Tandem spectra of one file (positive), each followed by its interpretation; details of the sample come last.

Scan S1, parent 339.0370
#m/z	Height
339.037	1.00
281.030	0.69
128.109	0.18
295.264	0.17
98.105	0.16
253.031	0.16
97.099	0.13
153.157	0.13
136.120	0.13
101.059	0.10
Not annotated. It comes off at 19.9 min.

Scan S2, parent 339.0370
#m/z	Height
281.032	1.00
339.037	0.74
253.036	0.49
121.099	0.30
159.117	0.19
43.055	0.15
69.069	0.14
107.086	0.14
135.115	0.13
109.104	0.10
Mass differences fit C3H2O3 to 253.036. Low-mass fragments fit 107.086 C8H11+, 69.069 C5H9+, 43.055 C3H7+. It comes off at 20.5 min.

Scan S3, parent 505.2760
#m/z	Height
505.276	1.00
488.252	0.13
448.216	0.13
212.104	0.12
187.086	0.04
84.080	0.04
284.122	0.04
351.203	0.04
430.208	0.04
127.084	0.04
Peaks explained: 488.252 C24H34N5O6+, 448.216 C21H30N5O6+, 430.208 C21H28N5O5+, 351.203 C17H27N4O4+, 187.086 C11H11N2O+, 84.080 C5H10N+. Best ion formula, uncertain: C24H37N6O6+. It comes off at 20.5 min.

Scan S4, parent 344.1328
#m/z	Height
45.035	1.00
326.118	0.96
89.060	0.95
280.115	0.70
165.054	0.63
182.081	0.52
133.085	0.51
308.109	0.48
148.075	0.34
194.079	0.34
Mass differences fit C6H10O5 to 182.081. Peaks explained: 165.054 C9H9O3+, 89.060 C4H9O2+. Composition C15H22NO8+; not identified further. It comes off at 20.5 min.

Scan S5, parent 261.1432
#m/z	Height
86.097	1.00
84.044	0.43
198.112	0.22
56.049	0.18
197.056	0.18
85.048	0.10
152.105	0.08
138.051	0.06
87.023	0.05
Tentatively 2-[[(4S)-4-amino-4-carboxybutanoyl]amino]hexanoic acid, CCCCC(NC(=O)CCC(N)C(=O)O)C(=O)O or a related isomer (C11H20N2O5, [M+H]+). It comes off at 21.0 min.
Chance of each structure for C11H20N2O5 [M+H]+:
- gamma-Glutamylleucine, CC(C)CC(NC(=O)CCC(N)C(=O)O)C(=O)O, p=0.30
- gamma-Glu-Ile, CCC(C)C(NC(=O)CCC(N)C(=O)O)C(=O)O, p=0.15
- 2-[[(4S)-4-amino-4-carboxybutanoyl]amino]hexanoic acid, CCCCC(NC(=O)CCC(N)C(=O)O)C(=O)O, p=0.08
- not listed, p=0.47

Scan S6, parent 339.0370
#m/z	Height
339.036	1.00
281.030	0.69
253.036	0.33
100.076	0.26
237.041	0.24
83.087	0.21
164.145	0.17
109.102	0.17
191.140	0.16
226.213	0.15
Mass differences fit C3H2O3 to 253.036. Low-mass fragments fit 109.102 C8H13+, 100.076 C5H10NO+. It comes off at 21.5 min.

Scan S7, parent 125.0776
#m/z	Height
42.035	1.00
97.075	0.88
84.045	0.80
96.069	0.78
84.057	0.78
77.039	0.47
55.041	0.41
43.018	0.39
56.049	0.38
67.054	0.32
Low-mass fragments fit 56.049 C3H6N+. It comes off at 21.6 min.

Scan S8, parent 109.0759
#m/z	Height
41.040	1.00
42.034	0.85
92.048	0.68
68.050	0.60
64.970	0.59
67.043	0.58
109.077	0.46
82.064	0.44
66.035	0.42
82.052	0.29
Composition C6H9N2+; not identified further. A better scan would help confirm this. It comes off at 21.6 min.

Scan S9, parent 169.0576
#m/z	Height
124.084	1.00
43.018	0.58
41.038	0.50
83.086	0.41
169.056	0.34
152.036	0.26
Best ion formula, uncertain: C5H10N2NaO3+. Another ion of the same compound would help confirm this. Much of the strong signal is not assigned to this ion. It comes off at 21.7 min.

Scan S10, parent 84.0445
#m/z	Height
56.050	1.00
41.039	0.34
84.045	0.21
Mass differences fit CO to 56.050, HNCO to 41.039. Peaks explained: 56.050 C3H6N+, 41.039 C3H5+. Likely formula C4H5NO ([M+H]+, ion C4H6NO+). It comes off at 21.7 min.

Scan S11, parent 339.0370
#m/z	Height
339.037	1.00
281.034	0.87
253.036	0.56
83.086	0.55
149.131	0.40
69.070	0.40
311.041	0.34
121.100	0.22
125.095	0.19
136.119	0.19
Mass differences fit CO to 311.041, C3H2O3 to 253.036. Low-mass fragments fit 83.086 C6H11+, 69.070 C5H9+. Formula candidates: C11H15O10S+ (57% of fragment height). It comes off at 21.9 min.

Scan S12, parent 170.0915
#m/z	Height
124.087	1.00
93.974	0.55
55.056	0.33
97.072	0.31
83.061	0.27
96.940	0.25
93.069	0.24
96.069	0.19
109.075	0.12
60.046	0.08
Mass differences fit CH2O2 to 124.087. Fragments: 124.087 C6H10N3+, 83.061 C4H7N2+. Likely formula C7H11N3O2 ([M+H]+, ion C7H12N3O2+). It comes off at 22.0 min.

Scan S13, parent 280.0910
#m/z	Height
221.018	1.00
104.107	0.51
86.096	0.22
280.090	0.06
Mass differences fit C3H9N to 221.018. Peaks explained: 221.018 C5H11NaO6P+, 104.107 C5H14NO+. [M+Na]+ of C8H20NO6P, probably Glycero-3-phosphocholine, C[N+](C)(C)CCOP(=O)([O-])OCC(O)CO. It comes off at 22.4 min.
Chance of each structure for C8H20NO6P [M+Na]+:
- Glycero-3-phosphocholine, C[N+](C)(C)CCOP(=O)([O-])OCC(O)CO, p=0.82
- not listed, p=0.18

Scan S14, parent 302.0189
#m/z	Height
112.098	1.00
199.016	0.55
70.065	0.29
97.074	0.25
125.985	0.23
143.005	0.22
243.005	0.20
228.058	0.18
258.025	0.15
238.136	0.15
Low-mass fragments fit 70.065 C4H8N+. Often a marker: 70.065 (proline immonium); isomers are possible. It comes off at 23.3 min.

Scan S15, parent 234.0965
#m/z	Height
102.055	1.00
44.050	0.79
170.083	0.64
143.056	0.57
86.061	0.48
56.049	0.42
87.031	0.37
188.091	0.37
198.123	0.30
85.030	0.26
Mass differences fit CH2O2 to 188.091, C5H8O4 to 102.055. Fragments: 188.091 C8H14NO4+, 102.055 C4H8NO2+, 86.061 C4H8NO+, 56.049 C3H6N+, 44.050 C2H6N+. Likely formula C9H15NO6 ([M+H]+, ion C9H16NO6+). Likely class: Carboxylic acids and derivatives. It comes off at 23.4 min.

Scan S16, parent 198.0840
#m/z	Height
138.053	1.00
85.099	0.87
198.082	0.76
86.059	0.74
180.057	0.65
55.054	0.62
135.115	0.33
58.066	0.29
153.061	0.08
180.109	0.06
Low-mass fragments fit 86.059 C4H8NO+, 58.066 C3H8N+. It comes off at 23.5 min.

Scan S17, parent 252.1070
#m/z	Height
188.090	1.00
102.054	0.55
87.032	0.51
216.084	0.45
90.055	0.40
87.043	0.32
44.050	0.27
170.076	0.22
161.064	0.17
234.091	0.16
Mass differences fit C6H10O5 to 90.055. Composition C9H18NO7+; not identified further. Another ion of the same compound would help confirm this. It comes off at 23.6 min.

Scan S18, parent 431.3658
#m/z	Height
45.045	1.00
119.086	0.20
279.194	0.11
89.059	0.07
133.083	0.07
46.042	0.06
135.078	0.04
Low-mass fragments fit 119.086 C9H11+, 89.059 C4H9O2+. It comes off at 24.3 min.

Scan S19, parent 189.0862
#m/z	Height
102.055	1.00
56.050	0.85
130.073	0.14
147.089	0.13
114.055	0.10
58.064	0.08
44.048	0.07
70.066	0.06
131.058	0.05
Mass differences fit C2H5NO2 to 114.055. Assigned ions: 114.055 C5H8NO2+, 102.055 C4H8NO2+, 70.066 C4H8N+, 58.064 C3H8N+, 56.050 C3H6N+. Likely formula C7H12N2O4 ([M+H]+, ion C7H13N2O4+). It comes off at 24.5 min.

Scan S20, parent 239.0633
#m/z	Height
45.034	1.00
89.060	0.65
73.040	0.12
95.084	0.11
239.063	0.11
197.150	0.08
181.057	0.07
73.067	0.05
Likely formula C8H12N2O5 ([M+Na]+, ion C8H12N2NaO5+). Another ion of the same compound would help confirm this. It comes off at 24.6 min.

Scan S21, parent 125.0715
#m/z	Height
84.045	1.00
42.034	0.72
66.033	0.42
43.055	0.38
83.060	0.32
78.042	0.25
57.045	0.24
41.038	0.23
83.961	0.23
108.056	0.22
Low-mass fragments fit 84.045 C4H6NO+, 43.055 C3H7+, 42.034 C2H4N+. Often a marker: 84.045 (glutamate or glutamine fragment); isomers are possible. It comes off at 24.7 min.

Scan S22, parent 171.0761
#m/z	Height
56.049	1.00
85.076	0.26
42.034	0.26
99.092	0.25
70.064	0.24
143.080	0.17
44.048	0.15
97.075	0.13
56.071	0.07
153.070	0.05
Mass differences fit C2H2O3 to 97.075, C3H2O3 to 85.076, C5H7NO3 to 42.034. Main product ions: 85.076 C4H9N2+, 56.049 C3H6N+, 42.034 C2H4N+. Likely formula C7H10N2O3 ([M+H]+, ion C7H11N2O3+). It comes off at 24.7 min.
Chance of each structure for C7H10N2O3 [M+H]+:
- 6-oxo-1,4-diazabicyclo[2.2.2]octane-2-carboxylic acid, O=C(O)C1CN2CCN1C(=O)C2, p=0.26
- CN1CCN2C(=O)OC(=O)C2C1, p=0.05
- not listed, p=0.69

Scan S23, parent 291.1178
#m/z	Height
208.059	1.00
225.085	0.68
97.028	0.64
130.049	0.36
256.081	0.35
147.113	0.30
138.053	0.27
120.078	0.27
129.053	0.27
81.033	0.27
Mass differences fit H2O + NH3 to 256.081. Best ion formula, uncertain: C11H19N2O7+. Likely class: Carboxylic acids and derivatives. It comes off at 25.1 min.
Chance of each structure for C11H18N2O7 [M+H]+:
- Chrysopine, NC(=O)CCC1NCC2(OCC(O)C(O)C2O)OC1=O, p=0.15
- not listed, p=0.85

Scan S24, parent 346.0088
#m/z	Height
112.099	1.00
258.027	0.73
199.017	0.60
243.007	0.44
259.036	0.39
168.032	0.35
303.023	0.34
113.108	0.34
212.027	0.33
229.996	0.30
Low-mass fragments fit 113.108 C6H13N2+. It comes off at 25.2 min.

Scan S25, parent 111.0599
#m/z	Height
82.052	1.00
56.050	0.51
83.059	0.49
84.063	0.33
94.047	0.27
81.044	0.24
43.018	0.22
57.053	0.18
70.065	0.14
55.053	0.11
Not annotated. It comes off at 25.6 min.

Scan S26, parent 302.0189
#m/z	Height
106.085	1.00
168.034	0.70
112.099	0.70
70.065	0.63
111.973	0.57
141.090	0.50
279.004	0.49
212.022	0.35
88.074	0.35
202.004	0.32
Low-mass fragments fit 70.065 C4H8N+. Often a marker: 70.065 (proline immonium); isomers are possible. It comes off at 25.8 min.

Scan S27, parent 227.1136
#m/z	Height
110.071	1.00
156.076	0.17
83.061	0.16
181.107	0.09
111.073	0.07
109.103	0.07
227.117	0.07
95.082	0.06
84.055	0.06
Assigned ions: 181.107 C8H13N4O+, 156.076 C6H10N3O2+, 110.071 C5H8N3+, 83.061 C4H7N2+. [M+H]+ of C9H14N4O3, probably Carnosine, NCCC(=O)NC(Cc1cnc[nH]1)C(=O)O. It comes off at 26.3 min.
Chance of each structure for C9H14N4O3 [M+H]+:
- Carnosine, NCCC(=O)NC(Cc1cnc[nH]1)C(=O)O, p=0.84
- not listed, p=0.16

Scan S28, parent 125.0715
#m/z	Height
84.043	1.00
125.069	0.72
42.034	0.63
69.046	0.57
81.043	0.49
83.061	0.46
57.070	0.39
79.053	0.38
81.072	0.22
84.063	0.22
Mass differences fit C2H2O to 83.061. Low-mass fragments fit 83.061 C4H7N2+, 57.070 C4H9+, 42.034 C2H4N+. It comes off at 26.9 min.

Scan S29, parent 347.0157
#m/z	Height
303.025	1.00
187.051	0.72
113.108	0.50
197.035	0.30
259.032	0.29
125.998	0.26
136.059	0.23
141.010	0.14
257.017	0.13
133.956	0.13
Mass differences fit CO2 to 303.025. Low-mass fragments fit 113.108 C6H13N2+. It comes off at 27.2 min.

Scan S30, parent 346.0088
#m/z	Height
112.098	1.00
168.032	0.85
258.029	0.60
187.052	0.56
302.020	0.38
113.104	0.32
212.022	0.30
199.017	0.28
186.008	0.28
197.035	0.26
Mass differences fit CO2 to 302.020. It comes off at 27.4 min.

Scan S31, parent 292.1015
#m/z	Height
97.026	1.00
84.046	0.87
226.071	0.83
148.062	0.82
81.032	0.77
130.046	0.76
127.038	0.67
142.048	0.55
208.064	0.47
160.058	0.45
Unassigned. It comes off at 29.2 min.

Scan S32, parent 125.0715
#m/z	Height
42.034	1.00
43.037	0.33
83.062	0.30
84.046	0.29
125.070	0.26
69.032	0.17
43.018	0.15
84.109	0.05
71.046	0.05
Mass differences fit C2H2O to 83.062. Best ion formula, uncertain: C6H9N2O+. This spectrum alone may not be enough to confirm it. It comes off at 29.3 min.

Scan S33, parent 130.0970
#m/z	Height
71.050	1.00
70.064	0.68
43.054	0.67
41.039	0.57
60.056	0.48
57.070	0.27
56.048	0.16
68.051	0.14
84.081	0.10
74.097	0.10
Main product ions: 70.064 C4H8N+, 43.054 C3H7+, 41.039 C3H5+. Likely formula C5H11N3O ([M+H]+, ion C5H12N3O+). It comes off at 29.7 min.
Chance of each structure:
- 4-guanidinobutanal, N=C(N)NCCCC=O as [M+H]+, p=0.34
- 1-(diaminomethylidene)pyrrolidin-1-ium-2-ol, NC(N)=[N+]1CCCC1O as [M+H]+, p=0.11
- not listed, p=0.55

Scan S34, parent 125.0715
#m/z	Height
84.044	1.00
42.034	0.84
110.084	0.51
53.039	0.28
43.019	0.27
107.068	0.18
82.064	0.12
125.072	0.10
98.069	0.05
Low-mass fragments fit 84.044 C4H6NO+, 53.039 C4H5+, 42.034 C2H4N+. Often a marker: 84.044 (glutamate or glutamine fragment); isomers are possible. It comes off at 31.1 min.

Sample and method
Organism: Homo sapiens
MS platform: 6545 Q-TOF LC/MS
Data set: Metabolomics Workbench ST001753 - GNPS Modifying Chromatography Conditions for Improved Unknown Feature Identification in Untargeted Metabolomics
Tags: GNPS
Repository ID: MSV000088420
